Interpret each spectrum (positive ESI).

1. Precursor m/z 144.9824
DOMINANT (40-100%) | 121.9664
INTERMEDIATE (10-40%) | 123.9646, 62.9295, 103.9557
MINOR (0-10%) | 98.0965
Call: Reads as inorganic or metal-containing ion. RT 6.9 min.

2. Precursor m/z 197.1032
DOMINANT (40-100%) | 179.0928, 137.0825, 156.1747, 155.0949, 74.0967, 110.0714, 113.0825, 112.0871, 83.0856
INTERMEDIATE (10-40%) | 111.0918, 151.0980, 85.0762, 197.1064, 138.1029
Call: C8H13N4O2+; most likely C8H12N4O2 as [M+H]+. No structure assigned. This scan alone may not settle the call. RT 6.9 min.
Peak assignments: 83.0856 C6H11+; 85.0762 C4H9N2+; 110.0714 C5H8N3+; 111.0918 C6H11N2+; 112.0871 C5H10N3+; 113.0825 C4H9N4+; 137.0825 C6H9N4+; 138.1029 C7H12N3+; 151.0980 C7H11N4+; 179.0928 C8H11N4O+

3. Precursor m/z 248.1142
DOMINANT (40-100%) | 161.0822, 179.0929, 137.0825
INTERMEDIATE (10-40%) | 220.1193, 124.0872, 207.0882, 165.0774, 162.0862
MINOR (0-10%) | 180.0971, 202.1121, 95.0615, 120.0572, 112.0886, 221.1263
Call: Best ion formula, uncertain: C11H14N5O2+. RT 6.9 min.
Peak assignments: 95.0615 C5H7N2+; 124.0872 C6H10N3+; 137.0825 C6H9N4+; 161.0822 C8H9N4+; 165.0774 C7H9N4O+; 179.0929 C8H11N4O+; 207.0882 C9H11N4O2+; 220.1193 C10H14N5O+

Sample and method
Sample origin: Mus musculus
Instrument: Q-Exactive
Preparation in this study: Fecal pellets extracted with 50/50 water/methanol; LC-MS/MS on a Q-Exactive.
Material: feces
Latitude and longitude as deposited: 32.84 N, 117.26 W
Setting: In chamber
Genotype: LDLR knockout
Medium: high-fat diet
Treatment: intermittent hypoxia (IHH)
Cage: 10
Extract: 50/50 water/methanol
Dose: 4 weeks
Time: collection 3
Title: Mouse Fecal Metabolites
MassIVE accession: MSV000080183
